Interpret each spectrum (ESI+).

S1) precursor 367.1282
124.0798=6;
133.1080=7;
141.0677=5;
163.0258=14 C8H5NO3+•;
164.0705=7 C9H10NO2+;
182.0822=13;
183.0962=6;
189.0450=13;
228.9087=5;
230.0652=5;
231.0553=8;
233.0712=17 C15H9N2O+;
251.0854=10;
251.9861=6;
272.9085=4;
277.0619=6 C16H9N2O3+ loss of C4H10O2;
277.0952=10 C17H13N2O2+ loss of C3H6O3;
291.0280=4;
298.9026=4;
302.0892=4;
321.1227=100 C19H17N2O3+ loss of CH2O2;
322.1310=23 C19H18N2O3+•
Annotation?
Ion formula probably C20H19N2O5+. Retention time: 2.4 min.

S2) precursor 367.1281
102.0586=11;
145.0179=14;
181.0910=5;
182.0809=16 C9H12NO3+;
183.0811=10 C13H11O+;
207.0539=19 C13H7N2O+;
219.1501=6;
224.0206=8;
246.0855=7;
251.0762=17;
277.0957=17 C17H13N2O2+ loss of C3H6O3;
280.1981=5;
302.0835=7;
307.0236=5;
320.6967=5;
321.0746=7 C19H13O5+ loss of CH6N2;
321.1210=100 C19H17N2O3+ loss of CH2O2;
322.1280=10;
326.1033=6 C18H16NO5+ loss of C2H3N;
327.9623=6;
338.9044=7;
365.1357=7
What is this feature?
Ion formula probably C20H19N2O5+. Retention time: 2.5 min.

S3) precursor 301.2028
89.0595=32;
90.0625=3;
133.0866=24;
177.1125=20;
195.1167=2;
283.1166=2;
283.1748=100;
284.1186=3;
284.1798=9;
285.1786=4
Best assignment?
Fragments with one fitting formula: 89.0595 C4H9O2+. Often a marker: 89.0595 (polyethylene glycol unit); isomers are possible. No confident formula. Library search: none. Retention time: 2.5 min.

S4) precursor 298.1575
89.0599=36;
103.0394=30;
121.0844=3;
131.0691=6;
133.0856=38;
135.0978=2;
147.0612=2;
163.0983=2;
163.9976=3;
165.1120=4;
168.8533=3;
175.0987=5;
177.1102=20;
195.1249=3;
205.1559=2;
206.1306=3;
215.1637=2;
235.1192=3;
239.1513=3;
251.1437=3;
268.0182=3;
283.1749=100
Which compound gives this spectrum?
Fragments with one fitting formula: 89.0599 C4H9O2+. Often a marker: 89.0599 (polyethylene glycol unit); isomers are possible. No confident formula. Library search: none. Retention time: 2.5 min.

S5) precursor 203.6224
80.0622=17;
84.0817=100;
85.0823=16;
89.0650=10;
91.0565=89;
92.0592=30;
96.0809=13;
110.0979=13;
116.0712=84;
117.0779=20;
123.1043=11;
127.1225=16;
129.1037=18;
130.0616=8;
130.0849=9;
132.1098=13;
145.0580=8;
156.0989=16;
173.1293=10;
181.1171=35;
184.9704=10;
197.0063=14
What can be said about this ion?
No confident formula. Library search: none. Retention time: 2.5 min.

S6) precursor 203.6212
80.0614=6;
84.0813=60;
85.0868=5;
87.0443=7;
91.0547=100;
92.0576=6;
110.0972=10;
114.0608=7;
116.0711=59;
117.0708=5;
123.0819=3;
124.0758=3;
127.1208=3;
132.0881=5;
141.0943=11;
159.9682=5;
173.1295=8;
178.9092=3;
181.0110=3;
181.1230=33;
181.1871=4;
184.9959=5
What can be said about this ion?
No confident formula. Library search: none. Retention time: 2.6 min.

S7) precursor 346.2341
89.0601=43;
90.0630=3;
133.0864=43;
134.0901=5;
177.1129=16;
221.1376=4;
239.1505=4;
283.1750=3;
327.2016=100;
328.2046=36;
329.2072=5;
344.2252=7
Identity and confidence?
Fragments with one fitting formula: 89.0601 C4H9O2+. Often a marker: 89.0601 (polyethylene glycol unit); isomers are possible. No confident formula. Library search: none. Retention time: 2.6 min.

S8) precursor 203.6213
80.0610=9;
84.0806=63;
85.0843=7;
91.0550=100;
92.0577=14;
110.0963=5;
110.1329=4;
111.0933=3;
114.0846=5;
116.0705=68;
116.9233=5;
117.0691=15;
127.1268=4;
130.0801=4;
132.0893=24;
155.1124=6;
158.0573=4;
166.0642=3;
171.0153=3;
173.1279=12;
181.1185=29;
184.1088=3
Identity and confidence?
No confident formula. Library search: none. Retention time: 2.6 min.

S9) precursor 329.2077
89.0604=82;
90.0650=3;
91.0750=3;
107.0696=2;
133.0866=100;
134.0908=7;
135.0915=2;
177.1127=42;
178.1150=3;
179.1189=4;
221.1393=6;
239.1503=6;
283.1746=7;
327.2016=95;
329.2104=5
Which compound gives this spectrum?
Fragments with one fitting formula: 89.0604 C4H9O2+. Often a marker: 89.0604 (polyethylene glycol unit); isomers are possible. No confident formula. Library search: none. Retention time: 2.6 min.

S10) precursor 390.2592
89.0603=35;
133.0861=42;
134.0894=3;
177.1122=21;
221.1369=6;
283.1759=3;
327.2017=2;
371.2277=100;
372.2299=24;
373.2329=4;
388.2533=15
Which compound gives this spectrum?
Fragments with one fitting formula: 89.0603 C4H9O2+. Often a marker: 89.0603 (polyethylene glycol unit); isomers are possible. No confident formula. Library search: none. Retention time: 2.7 min.

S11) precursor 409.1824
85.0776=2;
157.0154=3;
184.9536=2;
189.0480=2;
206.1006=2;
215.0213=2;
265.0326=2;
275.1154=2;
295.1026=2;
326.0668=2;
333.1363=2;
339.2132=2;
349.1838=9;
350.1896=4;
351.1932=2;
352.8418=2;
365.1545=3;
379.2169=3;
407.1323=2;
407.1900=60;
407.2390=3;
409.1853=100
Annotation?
Ion formula probably C16H34KO9+. This ion alone may not settle the call. Retention time: 2.7 min.

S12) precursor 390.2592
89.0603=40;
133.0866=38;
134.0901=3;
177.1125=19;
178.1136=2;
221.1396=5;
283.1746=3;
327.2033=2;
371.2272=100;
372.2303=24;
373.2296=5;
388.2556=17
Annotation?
Fragments with one fitting formula: 89.0603 C4H9O2+. Often a marker: 89.0603 (polyethylene glycol unit); isomers are possible. No confident formula. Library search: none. Retention time: 2.7 min.

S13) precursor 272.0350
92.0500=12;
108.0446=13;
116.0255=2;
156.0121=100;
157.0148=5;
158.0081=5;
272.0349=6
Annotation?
Ion formula probably C9H11N4O2S2+. What was isolated is the M+1 isotope of that ion. Retention time: 2.7 min.

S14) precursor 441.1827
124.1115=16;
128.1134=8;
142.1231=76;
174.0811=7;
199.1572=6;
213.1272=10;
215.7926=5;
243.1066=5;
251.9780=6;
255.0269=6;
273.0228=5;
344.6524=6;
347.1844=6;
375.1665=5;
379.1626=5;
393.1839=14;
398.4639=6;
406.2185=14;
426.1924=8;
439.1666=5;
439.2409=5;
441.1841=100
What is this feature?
Fragments with one fitting formula: 142.1231 C8H16NO+, 124.1115 C8H14N+. No confident formula. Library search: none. Retention time: 2.7 min.

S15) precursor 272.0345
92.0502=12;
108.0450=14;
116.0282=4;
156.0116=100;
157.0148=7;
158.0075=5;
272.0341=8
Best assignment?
[M+H]+ of C9H10N4O2S2; best candidate, uncertain: sulfamethizole, Cc1nnc(NS(=O)(=O)c2ccc(N)cc2)s1. What was isolated is the M+1 isotope of that ion. Retention time: 2.8 min.

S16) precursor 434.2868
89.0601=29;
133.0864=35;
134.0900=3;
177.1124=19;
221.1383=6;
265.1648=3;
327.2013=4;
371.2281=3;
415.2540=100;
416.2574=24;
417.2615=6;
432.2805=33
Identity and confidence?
Fragments with one fitting formula: 89.0601 C4H9O2+. Often a marker: 89.0601 (polyethylene glycol unit); isomers are possible. No confident formula. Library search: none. Retention time: 2.8 min.

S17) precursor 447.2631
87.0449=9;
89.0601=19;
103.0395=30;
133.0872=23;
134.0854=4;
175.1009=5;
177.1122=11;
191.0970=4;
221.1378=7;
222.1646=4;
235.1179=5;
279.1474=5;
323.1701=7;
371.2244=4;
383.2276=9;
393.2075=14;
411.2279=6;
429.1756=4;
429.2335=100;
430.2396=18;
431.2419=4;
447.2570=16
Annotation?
Fragments with one fitting formula: 103.0395 C4H7O3+, 89.0601 C4H9O2+, 87.0449 C4H7O2+. Often a marker: 89.0601 (polyethylene glycol unit); isomers are possible. No confident formula. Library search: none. Retention time: 2.8 min.

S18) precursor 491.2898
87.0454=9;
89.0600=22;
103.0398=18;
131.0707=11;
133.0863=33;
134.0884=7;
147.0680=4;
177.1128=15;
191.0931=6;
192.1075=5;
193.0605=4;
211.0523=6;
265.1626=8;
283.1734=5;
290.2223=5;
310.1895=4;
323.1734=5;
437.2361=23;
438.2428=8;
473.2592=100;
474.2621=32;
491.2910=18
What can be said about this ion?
Ion formula probably C28H44O5P+. This spectrum alone may not be enough to confirm it. Retention time: 2.9 min.

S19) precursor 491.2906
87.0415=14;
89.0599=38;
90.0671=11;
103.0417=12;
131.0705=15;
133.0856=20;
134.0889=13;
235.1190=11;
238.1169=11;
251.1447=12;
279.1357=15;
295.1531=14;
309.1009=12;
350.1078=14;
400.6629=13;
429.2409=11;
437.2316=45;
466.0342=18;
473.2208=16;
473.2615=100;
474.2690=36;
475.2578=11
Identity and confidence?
Fragments with one fitting formula: 131.0705 C6H11O3+, 89.0599 C4H9O2+. Often a marker: 89.0599 (polyethylene glycol unit); isomers are possible. No confident formula. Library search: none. Retention time: 2.9 min.

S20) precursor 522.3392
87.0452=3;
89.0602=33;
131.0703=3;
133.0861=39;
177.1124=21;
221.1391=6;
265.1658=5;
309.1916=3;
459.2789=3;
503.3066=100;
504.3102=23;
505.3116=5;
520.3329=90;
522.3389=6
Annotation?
Fragments with one fitting formula: 89.0602 C4H9O2+. Often a marker: 89.0602 (polyethylene glycol unit); isomers are possible. No confident formula. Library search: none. Retention time: 3.0 min.

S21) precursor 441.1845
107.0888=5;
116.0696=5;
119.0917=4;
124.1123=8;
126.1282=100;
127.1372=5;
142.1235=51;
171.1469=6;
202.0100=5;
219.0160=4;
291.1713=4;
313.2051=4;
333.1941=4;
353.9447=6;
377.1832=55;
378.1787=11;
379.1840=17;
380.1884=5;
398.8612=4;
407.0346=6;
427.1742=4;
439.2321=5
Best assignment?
Fragments with one fitting formula: 126.1282 C8H16N+, 124.1123 C8H14N+. No confident formula. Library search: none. Retention time: 3.0 min.

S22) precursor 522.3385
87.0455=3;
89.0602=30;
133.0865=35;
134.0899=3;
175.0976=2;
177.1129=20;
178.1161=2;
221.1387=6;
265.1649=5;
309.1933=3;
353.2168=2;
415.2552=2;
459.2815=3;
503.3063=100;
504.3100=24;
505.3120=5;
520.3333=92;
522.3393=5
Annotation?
Fragments with one fitting formula: 89.0602 C4H9O2+. Often a marker: 89.0602 (polyethylene glycol unit); isomers are possible. No confident formula. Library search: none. Retention time: 3.0 min.

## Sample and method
Species: Homo sapiens
Acquired on: maXis impact HD
Preparation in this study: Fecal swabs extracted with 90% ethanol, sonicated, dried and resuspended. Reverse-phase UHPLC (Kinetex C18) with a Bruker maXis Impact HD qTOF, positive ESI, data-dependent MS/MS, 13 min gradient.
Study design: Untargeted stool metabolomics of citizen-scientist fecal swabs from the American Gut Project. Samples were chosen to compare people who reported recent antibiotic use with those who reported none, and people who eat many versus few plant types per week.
Material: stool (fecal swab)
Extract: 90% ethanol-water
Method: reverse-phase C18 LC-MS, maXis Impact HD qTOF
Title: American Gut Phase 1 - Metabolomics
Keywords: human, stool, fecal, metabolome
Repository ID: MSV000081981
